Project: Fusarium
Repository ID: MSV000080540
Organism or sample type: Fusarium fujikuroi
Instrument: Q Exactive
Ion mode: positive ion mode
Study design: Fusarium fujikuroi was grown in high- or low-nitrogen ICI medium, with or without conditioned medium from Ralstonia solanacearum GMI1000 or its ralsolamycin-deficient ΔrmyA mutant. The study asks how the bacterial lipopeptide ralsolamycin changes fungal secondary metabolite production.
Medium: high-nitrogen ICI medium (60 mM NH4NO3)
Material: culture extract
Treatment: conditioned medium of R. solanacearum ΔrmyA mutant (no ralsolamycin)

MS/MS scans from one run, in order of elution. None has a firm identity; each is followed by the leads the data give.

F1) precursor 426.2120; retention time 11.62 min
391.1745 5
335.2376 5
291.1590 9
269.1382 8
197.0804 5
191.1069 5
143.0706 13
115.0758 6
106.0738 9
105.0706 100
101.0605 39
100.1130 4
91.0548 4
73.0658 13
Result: Ranked ion formulas (unconfirmed): C21H32NO8+ 0.61. If right, neutral C21H28O8, [M+NH4]+. Assuming C21H32NO8+: fragment formulas: 291.1590 C17H23O4+, 269.1382 C14H21O5+, 115.0758 C6H11O2+, 105.0706 C8H9+, 101.0605 C5H9O2+, 73.0658 C4H9O+. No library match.

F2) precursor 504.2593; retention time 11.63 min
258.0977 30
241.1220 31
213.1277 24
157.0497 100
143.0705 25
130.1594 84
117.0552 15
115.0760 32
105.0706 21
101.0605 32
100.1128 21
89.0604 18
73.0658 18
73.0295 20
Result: Best ion formula, uncertain: C27H38NO8+.

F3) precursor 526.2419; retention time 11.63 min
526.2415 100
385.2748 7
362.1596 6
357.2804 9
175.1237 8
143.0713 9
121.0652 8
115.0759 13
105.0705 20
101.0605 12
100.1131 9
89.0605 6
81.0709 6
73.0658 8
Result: Fragments with one fitting formula: 105.0705 C8H9+, 101.0605 C5H9O2+, 100.1131 C6H14N+. Formula: undetermined. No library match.

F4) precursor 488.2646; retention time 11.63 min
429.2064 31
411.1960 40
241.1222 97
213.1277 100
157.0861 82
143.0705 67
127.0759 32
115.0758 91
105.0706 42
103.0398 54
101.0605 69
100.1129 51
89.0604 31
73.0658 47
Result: C27H38NO7+; most likely C27H37NO7 as [M+H]+. No structure assigned.

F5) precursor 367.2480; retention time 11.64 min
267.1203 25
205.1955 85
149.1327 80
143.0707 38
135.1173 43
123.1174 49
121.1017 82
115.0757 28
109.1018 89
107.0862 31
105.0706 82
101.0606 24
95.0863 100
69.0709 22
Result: Mass differences fit C6H10O5 to 205.1955. Fragment formulas: 205.1955 C15H25+, 149.1327 C11H17+, 121.1017 C9H13+, 109.1018 C8H13+, 105.0706 C8H9+, 95.0863 C7H11+. C21H35O5+; most likely C21H34O5 as [M+H]+. No structure assigned.

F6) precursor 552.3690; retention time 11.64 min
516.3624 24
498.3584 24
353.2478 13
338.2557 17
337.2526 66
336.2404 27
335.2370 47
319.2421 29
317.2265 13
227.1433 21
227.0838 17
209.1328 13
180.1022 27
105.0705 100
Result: Fragments with one fitting formula: 105.0705 C8H9+. Ranked ion formulas (unconfirmed): C27H55NO8P+ 0.16. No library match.

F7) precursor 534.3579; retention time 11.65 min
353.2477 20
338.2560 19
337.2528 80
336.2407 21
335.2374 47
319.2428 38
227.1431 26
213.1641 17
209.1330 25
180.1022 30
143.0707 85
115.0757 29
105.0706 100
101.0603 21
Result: Best ion formula, uncertain: C34H48NO4+. This scan alone may not settle the call.
Chance of each structure for C34H51NO6 [M+H-2H2O]+: CC(CCC(=O)NCC(=O)OCCc1ccccc1)C1CCC2C3C(O)CC4CC(O)CCC4(C)C3CC(O)C12C (in silico) 0.07; COC(=O)C(Cc1ccccc1)NC(=O)CCC(C)C1CCC2C3C(O)CC4CC(O)CCC4(C)C3CC(O)C12C 0.03; none of these 0.90

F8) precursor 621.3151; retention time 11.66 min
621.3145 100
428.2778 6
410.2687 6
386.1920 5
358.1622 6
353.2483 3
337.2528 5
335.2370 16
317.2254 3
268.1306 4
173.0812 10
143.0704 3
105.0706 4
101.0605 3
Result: Fragments with one fitting formula: 105.0706 C8H9+, 101.0605 C5H9O2+. Formula: undetermined. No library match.

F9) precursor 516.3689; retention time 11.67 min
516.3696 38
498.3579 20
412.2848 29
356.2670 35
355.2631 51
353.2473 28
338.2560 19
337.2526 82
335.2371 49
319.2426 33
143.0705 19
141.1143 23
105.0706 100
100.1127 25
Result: Main product ions: 412.2848 C26H38NO3+, 355.2631 C24H35O2+, 353.2473 C24H33O2+, 337.2526 C24H33O+, 105.0706 C8H9+, 100.1127 C6H14N+. Best ion formula, uncertain: C31H50NO5+.

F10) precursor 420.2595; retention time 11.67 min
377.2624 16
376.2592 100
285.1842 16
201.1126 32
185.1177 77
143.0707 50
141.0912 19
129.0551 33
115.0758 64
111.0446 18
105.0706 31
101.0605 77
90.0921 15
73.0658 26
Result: Fragments with one fitting formula: 105.0706 C8H9+, 101.0605 C5H9O2+, 73.0658 C4H9O+. Formula: undetermined. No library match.

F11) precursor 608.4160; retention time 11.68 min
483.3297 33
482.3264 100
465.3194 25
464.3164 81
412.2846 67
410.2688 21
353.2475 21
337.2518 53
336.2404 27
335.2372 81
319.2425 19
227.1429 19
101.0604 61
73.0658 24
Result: Best ion formula, uncertain: C34H58NO8+. Another ion of the same compound would help confirm this.

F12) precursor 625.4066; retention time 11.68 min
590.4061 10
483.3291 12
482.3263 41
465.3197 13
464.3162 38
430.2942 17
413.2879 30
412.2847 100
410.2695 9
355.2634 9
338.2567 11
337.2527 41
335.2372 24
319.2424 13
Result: C33H57N2O9+; most likely C33H53NO9 as [M+NH4]+. No structure assigned. This scan alone may not settle the call.
Chance of each structure for C33H53NO9 [M+NH4]+: CC(CCC(=O)NCC(=O)O)C1CCC2C3C(O)CC4CC(OC(=O)CCCCCC(=O)O)CCC4(C)C3CC(O)C12C (in silico) 0.15; none of these 0.85

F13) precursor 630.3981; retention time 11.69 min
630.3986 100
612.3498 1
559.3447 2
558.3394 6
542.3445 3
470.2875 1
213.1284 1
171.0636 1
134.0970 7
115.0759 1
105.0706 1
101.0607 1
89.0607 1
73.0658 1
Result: Fragments with one fitting formula: 134.0970 C9H12N+, 105.0706 C8H9+, 89.0607 C4H9O2+. Often a marker: 89.0607 (polyethylene glycol unit); isomers are possible. Ranked ion formulas (unconfirmed): C36H56NO8+ 0.24; C34H57NNaO8+ 0.11. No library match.

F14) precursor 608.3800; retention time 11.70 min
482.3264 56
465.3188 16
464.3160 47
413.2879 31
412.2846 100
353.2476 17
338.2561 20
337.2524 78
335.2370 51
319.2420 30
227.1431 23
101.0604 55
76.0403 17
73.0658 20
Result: C33H54NO9+; most likely C33H53NO9 as [M+H]+. No structure assigned. This scan alone may not settle the call.

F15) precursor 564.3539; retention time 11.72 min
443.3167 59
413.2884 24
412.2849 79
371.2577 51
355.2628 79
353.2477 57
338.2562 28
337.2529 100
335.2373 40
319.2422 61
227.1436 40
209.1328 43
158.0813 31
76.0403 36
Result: C31H50NO8+; most likely C31H49NO8 as [M+H]+. No structure assigned.
Chance of each structure for C31H49NO8 [M+H]+: CC(=O)CCC(=O)OC1CCC2(C)C(C1)CC(O)C1C2CC(O)C2(C)C(C(C)CCC(=O)NCC(=O)O)CCC12 (in silico) 0.12; CC(=O)CCC(=O)OC1CC2C(C(O)CC3CC(O)CCC32C)C2CCC(C(C)CCC(=O)NCC(=O)O)C12C (in silico) 0.03; none of these 0.85
